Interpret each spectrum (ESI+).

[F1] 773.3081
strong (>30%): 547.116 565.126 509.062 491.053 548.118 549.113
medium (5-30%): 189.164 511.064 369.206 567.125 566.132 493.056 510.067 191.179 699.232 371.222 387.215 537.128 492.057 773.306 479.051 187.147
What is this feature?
[M+H]+ of C44H49ClO10; a weak lead is Chartarolide A, CC(C)=CCc1c(O)cc2c(c1C)OC(=O)c1c(C)c(Cl)c3c(c1O2)C1OC(O3)c2c(cc(O)c3c2OC2(C3)C(C)CCC3C(C)(C)C(O)CCC32C)C1O or something close to it. Likely class: Organooxygen compounds. Estimated probability 0.51. tR 6.0 min.
Candidates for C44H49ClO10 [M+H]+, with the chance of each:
  Chartarolide A, CC(C)=CCc1c(O)cc2c(c1C)OC(=O)c1c(C)c(Cl)c3c(c1O2)C1OC(O3)c2c(cc(O)c3c2OC2(C3)C(C)CCC3C(C)(C)C(O)CCC32C)C1O (40%)
  none of these (60%)
Peaks:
  187.147 C14H19+
  189.164 C14H21+
  191.179 C14H23+
  479.051 C25H16ClO8+
  491.053 C26H16ClO8+
  509.062 C26H18ClO9+
  537.128 C29H26ClO8+
  547.116 C30H24ClO8+
  565.126 C30H26ClO9+
  699.232 C40H40ClO9+ (C4H10O lost)
  773.306 precursor

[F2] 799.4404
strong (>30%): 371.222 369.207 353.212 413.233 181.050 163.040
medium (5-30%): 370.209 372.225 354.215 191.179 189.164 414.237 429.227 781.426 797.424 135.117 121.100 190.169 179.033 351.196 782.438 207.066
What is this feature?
Best ion formula, uncertain: C48H63O10+. This scan alone may not settle the call. Estimated probability 0.86. tR 6.0 min.
Peaks:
  121.100 C9H13+
  135.117 C10H15+
  163.040 C9H7O3+
  179.033 C9H7O4+
  181.050 C9H9O4+
  189.164 C14H21+
  191.179 C14H23+
  207.066 C11H11O4+
  351.196 C23H27O3+
  353.212 C23H29O3+
  369.207 C23H29O4+
  371.222 C23H31O4+
  413.233 C25H33O5+
  429.227 C25H33O6+
  781.426 C48H61O9+ (H2O lost)

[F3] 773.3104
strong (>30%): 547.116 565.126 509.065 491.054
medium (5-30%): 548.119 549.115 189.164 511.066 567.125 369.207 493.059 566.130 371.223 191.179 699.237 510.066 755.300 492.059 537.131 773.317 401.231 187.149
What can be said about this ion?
[M+H]+ of C44H49ClO10; a weak lead is Chartarolide A, CC(C)=CCc1c(O)cc2c(c1C)OC(=O)c1c(C)c(Cl)c3c(c1O2)C1OC(O3)c2c(cc(O)c3c2OC2(C3)C(C)CCC3C(C)(C)C(O)CCC32C)C1O or something close to it. Likely class: Organooxygen compounds. Estimated probability 0.51. tR 6.0 min.
Candidates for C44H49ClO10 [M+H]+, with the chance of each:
  Chartarolide A, CC(C)=CCc1c(O)cc2c(c1C)OC(=O)c1c(C)c(Cl)c3c(c1O2)C1OC(O3)c2c(cc(O)c3c2OC2(C3)C(C)CCC3C(C)(C)C(O)CCC32C)C1O (40%)
  none of these (60%)
Peaks:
  187.149 C14H19+
  189.164 C14H21+
  191.179 C14H23+
  369.207 C23H29O4+
  371.223 C23H31O4+
  491.054 C26H16ClO8+
  509.065 C26H18ClO9+
  537.131 C29H26ClO8+
  547.116 C30H24ClO8+
  565.126 C30H26ClO9+
  699.237 C40H40ClO9+ (C4H10O lost)
  755.300 C44H48ClO9+ (H2O lost)
  773.317 precursor

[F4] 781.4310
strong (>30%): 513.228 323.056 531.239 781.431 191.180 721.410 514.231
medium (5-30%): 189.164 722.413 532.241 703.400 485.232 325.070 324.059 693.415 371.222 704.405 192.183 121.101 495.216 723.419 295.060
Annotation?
Losses from the precursor: C2H4O2 to 721.410. Small ions: 121.101 C9H13+. No formula scored well. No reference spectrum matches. tR 6.1 min.

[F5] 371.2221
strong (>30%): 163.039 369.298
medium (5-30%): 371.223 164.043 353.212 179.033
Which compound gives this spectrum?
[M+H-H2O]+ of C23H32O5; a weak lead is Mer-NF5003E, CC1CCC2C(C)(C)C(O)CCC2(C)C12Cc1c(O)cc(CO)c(C=O)c1O2 or something close to it. Estimated probability 0.51. tR 6.1 min.
Candidates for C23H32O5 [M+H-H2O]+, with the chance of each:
  Myrothecisin D, CC1CCC2C(=CCC(O)C2(C)C)C1(C)Cc1c(O)cc(CO)c(C=O)c1O (30%)
  CC1CCC2C(C)(C)C(O)CCC2(C)C12Cc1c(cc(CO)c(C=O)c1O)O2 (16%)
  Mer-NF5003E, CC1CCC2C(C)(C)C(O)CCC2(C)C12Cc1c(O)cc(CO)c(C=O)c1O2 (12%)
  CC1CCC2C(C)(C)C(O)CCC2(C)C12Cc1c(O)cc3c(c1O2)COC3O (4%)
  none of these (38%)
Peaks:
  163.039 C9H7O3+
  179.033 C9H7O4+ (C14H24 lost)
  353.212 C23H29O3+ (H2O lost)
  371.223 precursor

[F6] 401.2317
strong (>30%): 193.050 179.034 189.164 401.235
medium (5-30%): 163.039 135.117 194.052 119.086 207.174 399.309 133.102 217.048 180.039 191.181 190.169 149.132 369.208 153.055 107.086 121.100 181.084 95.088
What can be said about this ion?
Ion C24H33O5+, likely [M+H]+ of C24H32O5; structure open. Estimated probability 0.86. tR 6.1 min.
Peaks:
  107.086 C8H11+
  119.086 C9H11+
  121.100 C9H13+
  133.102 C10H13+
  135.117 C10H15+
  149.132 C11H17+
  153.055 C8H9O3+
  163.039 C9H7O3+
  179.034 C9H7O4+
  189.164 C14H21+
  191.181 C14H23+
  193.050 C10H9O4+
  207.174 C14H23O+ (C10H10O4 lost)
  217.048 C12H9O4+ (C12H24O lost)
  369.208 C23H29O4+ (CH4O lost)
  401.235 precursor

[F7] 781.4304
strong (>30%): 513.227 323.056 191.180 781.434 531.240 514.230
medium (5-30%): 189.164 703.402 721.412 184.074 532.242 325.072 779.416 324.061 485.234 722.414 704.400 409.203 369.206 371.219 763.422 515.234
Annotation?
Losses from the precursor: C2H4O2 to 721.412. No formula scored well. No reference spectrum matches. tR 6.1 min.

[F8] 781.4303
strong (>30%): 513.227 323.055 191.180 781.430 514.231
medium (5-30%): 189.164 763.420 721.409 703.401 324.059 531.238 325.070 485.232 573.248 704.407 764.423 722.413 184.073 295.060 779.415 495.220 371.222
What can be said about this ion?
Losses from the precursor: H2O to 763.420, C2H4O2 to 721.409. No formula scored well. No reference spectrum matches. tR 6.1 min.

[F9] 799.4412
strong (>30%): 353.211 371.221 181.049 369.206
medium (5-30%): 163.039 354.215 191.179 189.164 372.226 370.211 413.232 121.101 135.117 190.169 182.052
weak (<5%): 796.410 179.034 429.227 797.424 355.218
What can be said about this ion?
Small ions: 135.117 C10H15+, 121.101 C9H13+. No formula scored well. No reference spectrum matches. tR 6.2 min.

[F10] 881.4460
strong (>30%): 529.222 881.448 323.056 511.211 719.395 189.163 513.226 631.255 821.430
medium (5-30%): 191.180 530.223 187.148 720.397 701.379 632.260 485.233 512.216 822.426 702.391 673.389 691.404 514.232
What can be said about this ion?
Losses from the precursor: C2H4O2 to 821.430, C6H10O5 to 719.395, C6H12O6 to 701.379. No formula scored well. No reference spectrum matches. tR 6.2 min.

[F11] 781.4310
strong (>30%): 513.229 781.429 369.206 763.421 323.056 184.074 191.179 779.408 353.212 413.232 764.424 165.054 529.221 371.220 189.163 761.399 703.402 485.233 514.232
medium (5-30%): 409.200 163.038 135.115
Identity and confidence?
Losses from the precursor: H2O to 763.421. No formula scored well. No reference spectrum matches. tR 6.2 min.

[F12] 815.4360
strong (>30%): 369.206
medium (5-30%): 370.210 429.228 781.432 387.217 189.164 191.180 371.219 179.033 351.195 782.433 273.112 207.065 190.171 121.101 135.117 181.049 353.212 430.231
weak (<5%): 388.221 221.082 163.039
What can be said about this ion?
Small ions: 135.117 C10H15+, 121.101 C9H13+. No formula scored well. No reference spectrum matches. tR 6.2 min.

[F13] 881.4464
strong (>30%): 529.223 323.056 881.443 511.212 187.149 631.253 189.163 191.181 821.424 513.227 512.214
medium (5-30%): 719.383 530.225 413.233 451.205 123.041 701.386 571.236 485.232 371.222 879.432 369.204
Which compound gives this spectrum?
Losses from the precursor: C2H4O2 to 821.424, C6H12O6 to 701.386. No formula scored well. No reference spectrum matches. tR 6.2 min.

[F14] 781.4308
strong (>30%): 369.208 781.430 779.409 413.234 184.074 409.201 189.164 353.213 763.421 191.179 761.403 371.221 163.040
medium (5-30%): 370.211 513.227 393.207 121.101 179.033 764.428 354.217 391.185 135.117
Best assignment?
Losses from the precursor: H2O to 763.421. Small ions: 135.117 C10H15+, 121.101 C9H13+. No formula scored well. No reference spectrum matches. tR 6.2 min.

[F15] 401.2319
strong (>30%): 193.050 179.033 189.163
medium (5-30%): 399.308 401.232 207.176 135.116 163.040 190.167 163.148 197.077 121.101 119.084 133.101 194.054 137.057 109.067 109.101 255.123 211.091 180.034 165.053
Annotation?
Ion C24H33O5+, likely [M+H]+ of C24H32O5; structure open. Estimated probability 0.83. tR 6.3 min.
Peaks:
  109.101 C8H13+
  121.101 C9H13+
  133.101 C10H13+
  135.116 C10H15+
  163.040 C9H7O3+
  163.148 C12H19+
  179.033 C9H7O4+
  189.163 C14H21+
  193.050 C10H9O4+
  255.123 C13H19O5+ (C11H14 lost)
  401.232 precursor

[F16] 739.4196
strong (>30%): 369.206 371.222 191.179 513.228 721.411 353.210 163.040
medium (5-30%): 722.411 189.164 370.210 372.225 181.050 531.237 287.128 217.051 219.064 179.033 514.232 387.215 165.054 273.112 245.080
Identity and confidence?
Losses from the precursor: H2O to 721.411. Ranked ion formulas (unconfirmed): C47H57F2O5+ 0.59; C44H60NaO8+ 0.33. If right, neutral C47H56F2O5, [M+H]+. Under C47H57F2O5+: fragments: 721.411 C47H55F2O4+, 531.237 C33H33F2O4+, 513.228 C33H31F2O3+, 219.064 C12H11O4+, 179.033 C9H7O4+, 165.054 C9H9O3+. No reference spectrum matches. tR 6.3 min.

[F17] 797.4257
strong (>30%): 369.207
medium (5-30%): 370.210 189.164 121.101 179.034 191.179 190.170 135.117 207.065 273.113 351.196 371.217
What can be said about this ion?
Small ions: 135.117 C10H15+, 121.101 C9H13+. No formula scored well. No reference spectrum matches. tR 6.4 min.

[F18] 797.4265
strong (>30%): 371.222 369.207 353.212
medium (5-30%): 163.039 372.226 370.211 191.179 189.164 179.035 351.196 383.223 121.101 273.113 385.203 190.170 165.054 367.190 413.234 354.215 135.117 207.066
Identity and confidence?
Small ions: 135.117 C10H15+, 121.101 C9H13+. No formula scored well. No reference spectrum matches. tR 6.4 min.

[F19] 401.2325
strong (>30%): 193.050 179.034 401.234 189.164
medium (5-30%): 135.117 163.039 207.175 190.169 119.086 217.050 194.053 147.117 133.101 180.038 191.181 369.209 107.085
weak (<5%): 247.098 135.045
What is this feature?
Ion C24H33O5+, likely [M+H]+ of C24H32O5; structure open. Estimated probability 0.86. tR 6.4 min.
Peaks:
  107.085 C8H11+
  119.086 C9H11+
  133.101 C10H13+
  135.045 C8H7O2+
  135.117 C10H15+
  147.117 C11H15+
  163.039 C9H7O3+
  179.034 C9H7O4+
  189.164 C14H21+
  191.181 C14H23+
  193.050 C10H9O4+
  207.175 C14H23O+ (C10H10O4 lost)
  217.050 C12H9O4+ (C12H24O lost)
  247.098 C14H15O4+ (C10H18O lost)
  401.234 precursor

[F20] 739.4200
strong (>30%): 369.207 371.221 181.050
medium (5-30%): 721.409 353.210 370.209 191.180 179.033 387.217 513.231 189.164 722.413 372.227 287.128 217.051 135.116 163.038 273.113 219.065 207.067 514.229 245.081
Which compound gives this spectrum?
Best ion formula, uncertain: C46H59O8+. This ion alone may not settle the call. Estimated probability 0.75. tR 6.4 min.
Peaks:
  135.116 C10H15+
  163.038 C9H7O3+
  179.033 C9H7O4+
  181.050 C9H9O4+
  189.164 C14H21+
  191.180 C14H23+
  217.051 C12H9O4+
  219.065 C12H11O4+
  245.081 C14H13O4+
  273.113 C16H17O4+
  287.128 C17H19O4+
  353.210 C23H29O3+
  369.207 C23H29O4+
  371.221 C23H31O4+
  387.217 C23H31O5+
  513.231 C32H33O6+
  721.409 C46H57O7+ (H2O lost)

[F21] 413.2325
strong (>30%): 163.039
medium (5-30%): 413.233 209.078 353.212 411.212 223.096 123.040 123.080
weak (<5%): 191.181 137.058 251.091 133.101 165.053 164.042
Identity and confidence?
Ion C25H33O5+, likely [M+H]+ of C25H32O5; structure open. Estimated probability 0.80. tR 6.4 min.
Peaks:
  123.080 C8H11O+
  133.101 C10H13+
  163.039 C9H7O3+
  191.181 C14H23+
  223.096 C12H15O4+ (C13H18O lost)
  251.091 C13H15O5+ (C12H18 lost)
  353.212 C23H29O3+ (C2H4O2 lost)
  413.233 precursor

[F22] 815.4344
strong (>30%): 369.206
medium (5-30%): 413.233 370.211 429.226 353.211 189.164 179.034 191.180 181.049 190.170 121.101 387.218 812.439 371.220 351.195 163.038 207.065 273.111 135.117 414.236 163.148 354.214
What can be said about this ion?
Small ions: 135.117 C10H15+, 121.101 C9H13+. No formula scored well. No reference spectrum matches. tR 6.4 min.

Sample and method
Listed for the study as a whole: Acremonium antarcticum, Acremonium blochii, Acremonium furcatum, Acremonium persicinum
Acquired on: impact HD
Preparation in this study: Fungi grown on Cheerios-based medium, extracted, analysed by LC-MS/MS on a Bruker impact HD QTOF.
Medium: Cheerios-based medium
Method: LC-MS/MS, Bruker impact HD
Dataset: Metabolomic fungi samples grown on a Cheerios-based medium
